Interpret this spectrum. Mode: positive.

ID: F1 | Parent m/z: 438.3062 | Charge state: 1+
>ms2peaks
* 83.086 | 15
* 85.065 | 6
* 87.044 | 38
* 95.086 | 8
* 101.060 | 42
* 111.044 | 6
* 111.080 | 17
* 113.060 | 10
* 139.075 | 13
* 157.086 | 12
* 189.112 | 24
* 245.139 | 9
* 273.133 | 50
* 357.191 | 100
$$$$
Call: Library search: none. No confident formula. By mass alone: 157.086 C8H13O3+, 113.060 C6H9O2+, 111.080 C7H11O+, 111.044 C6H7O2+, 101.060 C5H9O2+, 95.086 C7H11+, 87.044 C4H7O2+, 85.065 C5H9O+, 83.086 C6H11+. It comes off at 529 s.

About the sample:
Source given for the study: environmental samples
MS platform: Q Exactive
Study design: Non-targeted LC-MS/MS of dissolved organic matter extracted from coral reef seawater collected during a cruise across several reef sites. The design compares reef water samples from different sites, with system blanks as controls.
Run details: material: coral reef seawater dissolved organic matter; extract: PPL solid phase extraction; setting: coral reef
Data set: Coral Reef DOM - HRAMP
Accession: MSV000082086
